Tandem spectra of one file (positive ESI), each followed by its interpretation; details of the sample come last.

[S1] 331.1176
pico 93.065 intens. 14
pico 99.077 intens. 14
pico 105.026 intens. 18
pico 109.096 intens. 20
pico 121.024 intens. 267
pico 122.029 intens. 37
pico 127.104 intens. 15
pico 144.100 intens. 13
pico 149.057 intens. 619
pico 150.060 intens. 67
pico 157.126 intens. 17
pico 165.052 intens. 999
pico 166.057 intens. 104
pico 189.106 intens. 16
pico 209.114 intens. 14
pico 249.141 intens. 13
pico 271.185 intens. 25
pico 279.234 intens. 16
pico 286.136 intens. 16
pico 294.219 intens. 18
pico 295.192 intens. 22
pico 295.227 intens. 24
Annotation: Composition C18H19O6+; not identified further. A better scan would help confirm this. Much of the strong signal is not assigned to this ion. Eluted at 3.7 min.

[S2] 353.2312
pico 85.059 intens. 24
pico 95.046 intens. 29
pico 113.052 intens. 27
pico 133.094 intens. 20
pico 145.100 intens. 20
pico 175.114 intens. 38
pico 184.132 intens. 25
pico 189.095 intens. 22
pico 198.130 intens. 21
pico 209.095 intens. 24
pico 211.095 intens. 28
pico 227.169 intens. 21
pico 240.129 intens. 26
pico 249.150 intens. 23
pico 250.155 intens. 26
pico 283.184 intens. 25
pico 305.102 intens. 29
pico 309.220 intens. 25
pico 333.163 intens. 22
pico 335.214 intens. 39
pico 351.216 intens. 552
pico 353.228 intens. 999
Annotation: Ion formula probably C20H33O5+. This ion alone may not settle the call. Eluted at 3.6 min.

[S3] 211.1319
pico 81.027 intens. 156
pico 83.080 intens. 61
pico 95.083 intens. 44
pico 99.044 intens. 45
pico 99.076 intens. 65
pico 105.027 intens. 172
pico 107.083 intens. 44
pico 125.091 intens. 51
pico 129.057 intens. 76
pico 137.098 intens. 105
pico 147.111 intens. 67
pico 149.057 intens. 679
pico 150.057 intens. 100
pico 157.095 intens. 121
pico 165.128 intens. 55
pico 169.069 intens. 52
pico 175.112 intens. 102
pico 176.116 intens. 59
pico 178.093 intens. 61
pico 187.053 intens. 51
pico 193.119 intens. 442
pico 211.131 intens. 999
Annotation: Ion formula probably C12H19O3+. Eluted at 3.6 min.

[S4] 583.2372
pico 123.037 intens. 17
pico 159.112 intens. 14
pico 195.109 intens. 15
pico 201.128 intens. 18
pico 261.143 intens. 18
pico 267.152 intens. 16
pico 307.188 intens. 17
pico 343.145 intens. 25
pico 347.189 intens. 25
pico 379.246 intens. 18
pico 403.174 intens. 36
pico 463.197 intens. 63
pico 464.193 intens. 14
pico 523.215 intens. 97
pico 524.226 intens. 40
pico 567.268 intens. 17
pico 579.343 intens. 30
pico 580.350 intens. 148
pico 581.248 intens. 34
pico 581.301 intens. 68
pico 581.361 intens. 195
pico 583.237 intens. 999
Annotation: Ion formula probably C26H40NaO13+. A better scan would help confirm this. Eluted at 3.6 min.

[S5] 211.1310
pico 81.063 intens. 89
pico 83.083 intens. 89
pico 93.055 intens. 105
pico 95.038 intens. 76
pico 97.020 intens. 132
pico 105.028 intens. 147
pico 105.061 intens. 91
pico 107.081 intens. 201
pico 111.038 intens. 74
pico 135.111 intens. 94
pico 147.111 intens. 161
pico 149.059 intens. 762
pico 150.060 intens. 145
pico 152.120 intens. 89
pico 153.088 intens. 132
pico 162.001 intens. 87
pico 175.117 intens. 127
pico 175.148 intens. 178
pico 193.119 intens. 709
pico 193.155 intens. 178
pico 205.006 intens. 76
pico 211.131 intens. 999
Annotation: Composition C12H19O3+; not identified further. A better scan would help confirm this. Eluted at 3.5 min.

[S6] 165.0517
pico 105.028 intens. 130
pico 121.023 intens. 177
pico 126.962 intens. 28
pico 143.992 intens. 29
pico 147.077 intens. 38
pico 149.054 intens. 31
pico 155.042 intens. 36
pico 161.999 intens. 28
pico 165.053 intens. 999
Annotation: Ion formula probably C7H10NaO3+. A better scan would help confirm this. Eluted at 3.7 min.

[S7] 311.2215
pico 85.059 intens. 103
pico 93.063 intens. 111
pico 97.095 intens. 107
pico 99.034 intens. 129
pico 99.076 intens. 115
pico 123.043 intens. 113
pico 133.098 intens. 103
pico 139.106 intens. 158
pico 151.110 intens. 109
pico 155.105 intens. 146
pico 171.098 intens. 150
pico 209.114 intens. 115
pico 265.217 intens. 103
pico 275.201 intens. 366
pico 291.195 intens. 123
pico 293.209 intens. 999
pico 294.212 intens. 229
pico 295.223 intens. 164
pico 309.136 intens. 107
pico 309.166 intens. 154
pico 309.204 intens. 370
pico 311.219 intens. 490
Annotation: Ion formula probably C18H31O4+. Eluted at 3.6 min.

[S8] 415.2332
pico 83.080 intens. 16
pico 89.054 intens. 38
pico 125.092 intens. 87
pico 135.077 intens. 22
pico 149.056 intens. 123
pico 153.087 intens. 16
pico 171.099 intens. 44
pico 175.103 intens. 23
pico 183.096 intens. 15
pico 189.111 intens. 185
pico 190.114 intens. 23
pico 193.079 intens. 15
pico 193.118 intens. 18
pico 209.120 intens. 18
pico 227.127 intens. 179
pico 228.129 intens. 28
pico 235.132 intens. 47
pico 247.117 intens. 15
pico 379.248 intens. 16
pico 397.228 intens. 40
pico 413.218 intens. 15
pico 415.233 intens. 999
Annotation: Composition C21H35O8+; not identified further. This ion alone may not settle the call. Eluted at 3.5 min.

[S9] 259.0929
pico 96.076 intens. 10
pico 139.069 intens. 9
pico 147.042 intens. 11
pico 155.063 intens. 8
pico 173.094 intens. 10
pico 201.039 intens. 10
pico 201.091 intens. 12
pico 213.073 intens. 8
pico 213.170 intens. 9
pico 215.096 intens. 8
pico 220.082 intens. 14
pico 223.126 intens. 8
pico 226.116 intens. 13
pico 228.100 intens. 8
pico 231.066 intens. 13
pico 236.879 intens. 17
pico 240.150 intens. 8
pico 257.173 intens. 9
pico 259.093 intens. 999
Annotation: Ion formula probably C13H16NaO4+. A better scan would help confirm this. Eluted at 3.5 min.

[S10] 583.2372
pico 143.103 intens. 20
pico 201.125 intens. 66
pico 207.134 intens. 14 "C11H20NaO2+"
pico 251.128 intens. 17 "C14H19O4+"
pico 261.154 intens. 19
pico 293.148 intens. 16 "C18H22NaO2+"
pico 323.191 intens. 15
pico 343.148 intens. 22 "C18H24NaO5+"
pico 347.196 intens. 16 "C24H27O2+"
pico 383.202 intens. 23
pico 403.175 intens. 19 "C20H28NaO7+"
pico 408.244 intens. 16
pico 463.196 intens. 46
pico 523.216 intens. 200
pico 523.319 intens. 15
pico 524.223 intens. 62
pico 525.223 intens. 26 "C24H38NaO11+"
pico 580.354 intens. 150
pico 581.235 intens. 22
pico 581.282 intens. 47
pico 581.367 intens. 154
pico 583.237 intens. 999 "C26H40NaO13+ precursor"
Annotation: Ion formula probably C26H40NaO13+. A better scan would help confirm this. Estimated probability 0.77. Eluted at 3.6 min.

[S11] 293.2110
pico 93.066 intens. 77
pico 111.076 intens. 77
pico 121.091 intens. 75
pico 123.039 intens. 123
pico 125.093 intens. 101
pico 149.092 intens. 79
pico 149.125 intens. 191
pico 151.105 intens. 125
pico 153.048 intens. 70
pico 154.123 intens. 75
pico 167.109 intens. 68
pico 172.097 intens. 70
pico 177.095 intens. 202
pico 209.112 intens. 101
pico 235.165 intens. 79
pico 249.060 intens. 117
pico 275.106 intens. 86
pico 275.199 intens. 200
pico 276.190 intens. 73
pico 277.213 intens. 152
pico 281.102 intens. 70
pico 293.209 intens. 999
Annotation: Ion formula probably C18H29O3+. A better scan would help confirm this. Eluted at 3.6 min.

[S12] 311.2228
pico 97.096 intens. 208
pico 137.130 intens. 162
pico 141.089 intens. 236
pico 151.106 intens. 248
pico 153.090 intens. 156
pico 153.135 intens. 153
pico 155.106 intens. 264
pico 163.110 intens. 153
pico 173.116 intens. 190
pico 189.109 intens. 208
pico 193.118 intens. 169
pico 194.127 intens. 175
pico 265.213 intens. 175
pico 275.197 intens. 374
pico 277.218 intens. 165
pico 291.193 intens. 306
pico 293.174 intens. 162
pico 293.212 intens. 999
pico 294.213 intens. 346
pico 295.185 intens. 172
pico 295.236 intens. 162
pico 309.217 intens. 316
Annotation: Ion formula probably C18H31O4+. Much of the strong signal is not assigned to this ion. Eluted at 3.6 min.

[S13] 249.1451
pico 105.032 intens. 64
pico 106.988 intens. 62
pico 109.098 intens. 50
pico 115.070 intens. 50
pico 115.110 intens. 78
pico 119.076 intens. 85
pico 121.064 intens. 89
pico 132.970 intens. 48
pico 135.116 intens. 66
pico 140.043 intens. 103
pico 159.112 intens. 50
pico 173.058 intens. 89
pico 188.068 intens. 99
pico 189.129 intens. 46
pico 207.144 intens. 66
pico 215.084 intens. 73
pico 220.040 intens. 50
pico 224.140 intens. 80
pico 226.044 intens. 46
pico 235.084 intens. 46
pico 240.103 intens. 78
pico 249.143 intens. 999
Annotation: Ion formula probably C13H22NaO3+. This ion alone may not settle the call. Eluted at 3.6 min.

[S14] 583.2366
pico 127.071 intens. 22 "C5H12NaO2+"
pico 176.104 intens. 22
pico 183.118 intens. 25
pico 201.124 intens. 58 "C12H18NaO+"
pico 202.124 intens. 28
pico 267.153 intens. 32 "C13H24NaO4+"
pico 344.150 intens. 30
pico 379.247 intens. 22
pico 380.208 intens. 22
pico 403.175 intens. 122 "C20H28NaO7+"
pico 404.177 intens. 30
pico 463.192 intens. 86
pico 464.192 intens. 39
pico 523.215 intens. 314
pico 523.323 intens. 30
pico 524.223 intens. 41
pico 564.329 intens. 25
pico 565.353 intens. 26
pico 580.355 intens. 228
pico 581.367 intens. 354
pico 581.433 intens. 23
pico 583.239 intens. 999 "C26H40NaO13+ precursor"
Annotation: Ion formula probably C26H40NaO13+. A better scan would help confirm this. Estimated probability 0.77. Eluted at 3.6 min.

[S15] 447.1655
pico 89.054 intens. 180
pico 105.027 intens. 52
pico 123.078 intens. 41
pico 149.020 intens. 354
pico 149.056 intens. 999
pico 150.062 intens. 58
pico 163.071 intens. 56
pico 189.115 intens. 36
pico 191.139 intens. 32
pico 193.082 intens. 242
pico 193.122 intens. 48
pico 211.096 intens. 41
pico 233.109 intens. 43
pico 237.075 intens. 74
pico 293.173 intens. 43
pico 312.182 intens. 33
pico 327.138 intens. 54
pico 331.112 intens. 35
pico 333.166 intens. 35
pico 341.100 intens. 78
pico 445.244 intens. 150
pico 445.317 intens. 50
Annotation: Ion formula probably C23H27O9+. A better scan would help confirm this. Much of the strong signal is not assigned to this ion. Eluted at 3.7 min.

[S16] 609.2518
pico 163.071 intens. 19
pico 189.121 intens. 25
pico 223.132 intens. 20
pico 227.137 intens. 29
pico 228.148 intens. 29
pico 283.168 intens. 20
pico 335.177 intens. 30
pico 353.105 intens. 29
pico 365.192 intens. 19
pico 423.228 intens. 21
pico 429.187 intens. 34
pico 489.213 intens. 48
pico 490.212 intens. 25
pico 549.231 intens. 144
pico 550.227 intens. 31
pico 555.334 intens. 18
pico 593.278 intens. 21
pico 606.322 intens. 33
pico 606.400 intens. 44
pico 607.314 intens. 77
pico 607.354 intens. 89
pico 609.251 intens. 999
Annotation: Ion formula probably C28H42NaO13+. Eluted at 3.7 min.

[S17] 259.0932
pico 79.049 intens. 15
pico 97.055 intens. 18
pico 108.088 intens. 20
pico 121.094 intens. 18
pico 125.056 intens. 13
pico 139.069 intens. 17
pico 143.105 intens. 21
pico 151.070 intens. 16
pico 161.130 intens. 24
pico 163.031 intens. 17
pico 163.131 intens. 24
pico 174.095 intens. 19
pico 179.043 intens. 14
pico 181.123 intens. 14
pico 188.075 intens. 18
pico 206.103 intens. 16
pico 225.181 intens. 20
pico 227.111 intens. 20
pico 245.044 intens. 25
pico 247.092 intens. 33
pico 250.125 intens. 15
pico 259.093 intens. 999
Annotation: Ion formula probably C13H16NaO4+. A better scan would help confirm this. Eluted at 3.5 min.

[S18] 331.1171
pico 83.076 intens. 31
pico 105.030 intens. 48
pico 109.095 intens. 40
pico 121.022 intens. 349
pico 149.057 intens. 530
pico 150.063 intens. 79
pico 157.085 intens. 53 "C8H13O3+"
pico 165.052 intens. 999 "C9H9O3+"
pico 166.057 intens. 100
pico 171.106 intens. 37
pico 173.110 intens. 44
pico 189.111 intens. 37
pico 238.075 intens. 32
pico 257.109 intens. 50
pico 270.200 intens. 31
pico 277.208 intens. 42
pico 284.164 intens. 41
pico 285.210 intens. 51
pico 293.214 intens. 55
pico 295.225 intens. 56
pico 311.221 intens. 72
pico 331.116 intens. 46 "C18H19O6+ precursor"
Annotation: Likely formula C18H18O6 ([M+H]+, ion C18H19O6+). A better scan would help confirm this. Estimated probability 0.91. Eluted at 3.7 min.
Structure candidates for C18H18O6 [M+H]+, most likely first: 7% O=C(OCCOCCOC(=O)c1ccc(O)cc1)c1ccccc1 (in silico) | 4% O=C(OCCOCCOC(=O)c1ccccc1O)c1ccccc1 (in silico) | 89% something else

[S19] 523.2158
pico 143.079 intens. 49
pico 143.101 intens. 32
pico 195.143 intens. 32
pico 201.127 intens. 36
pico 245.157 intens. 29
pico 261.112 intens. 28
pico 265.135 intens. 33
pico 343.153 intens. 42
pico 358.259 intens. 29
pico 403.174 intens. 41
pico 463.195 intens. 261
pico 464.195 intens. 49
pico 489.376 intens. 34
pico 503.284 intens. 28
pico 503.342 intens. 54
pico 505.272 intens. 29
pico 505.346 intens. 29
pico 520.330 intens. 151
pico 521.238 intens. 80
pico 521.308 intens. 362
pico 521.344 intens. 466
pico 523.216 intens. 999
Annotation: Ion formula probably C24H36NaO11+. A better scan would help confirm this. Eluted at 3.6 min.

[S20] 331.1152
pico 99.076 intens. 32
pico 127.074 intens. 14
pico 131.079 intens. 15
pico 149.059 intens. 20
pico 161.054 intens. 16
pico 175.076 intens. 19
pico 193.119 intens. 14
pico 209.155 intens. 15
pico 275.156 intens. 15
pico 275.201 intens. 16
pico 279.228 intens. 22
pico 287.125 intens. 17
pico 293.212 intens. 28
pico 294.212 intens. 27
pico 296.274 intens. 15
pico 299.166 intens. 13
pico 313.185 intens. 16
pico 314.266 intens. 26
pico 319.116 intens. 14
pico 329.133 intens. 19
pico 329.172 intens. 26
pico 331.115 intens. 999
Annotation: Ion formula probably C18H19O6+. A better scan would help confirm this. Eluted at 3.5 min.

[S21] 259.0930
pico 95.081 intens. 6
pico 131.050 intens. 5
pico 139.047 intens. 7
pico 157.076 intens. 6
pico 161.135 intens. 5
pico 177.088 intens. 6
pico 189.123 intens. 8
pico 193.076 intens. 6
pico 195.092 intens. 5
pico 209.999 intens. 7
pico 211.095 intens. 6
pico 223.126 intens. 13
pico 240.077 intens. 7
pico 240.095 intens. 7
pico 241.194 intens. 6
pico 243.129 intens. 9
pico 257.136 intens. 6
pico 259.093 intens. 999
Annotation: Ion formula probably C13H16NaO4+. A better scan would help confirm this. Eluted at 3.6 min.

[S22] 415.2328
pico 81.065 intens. 18
pico 89.052 intens. 16
pico 117.065 intens. 21
pico 125.090 intens. 72
pico 126.096 intens. 29
pico 135.078 intens. 26
pico 149.055 intens. 49
pico 171.098 intens. 43
pico 175.110 intens. 22 "C12H15O+"
pico 189.111 intens. 203 "C9H17O4+"
pico 190.115 intens. 20
pico 207.100 intens. 18 "C12H15O3+"
pico 227.129 intens. 125 "C12H19O4+"
pico 228.134 intens. 27
pico 235.129 intens. 24
pico 245.139 intens. 21 "C12H21O5+"
pico 397.220 intens. 73 "C21H33O7+"
pico 399.232 intens. 27
pico 413.166 intens. 27
pico 413.204 intens. 26
pico 413.240 intens. 27
pico 415.232 intens. 999 "C21H35O8+ precursor"
Annotation: Ion formula probably C21H35O8+. Eluted at 3.5 min.

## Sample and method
Species: Homo sapiens
Mass spectrometer: maXis
Clinical group: healthy
Material: skin
Data set: DrugMetabolism
Repository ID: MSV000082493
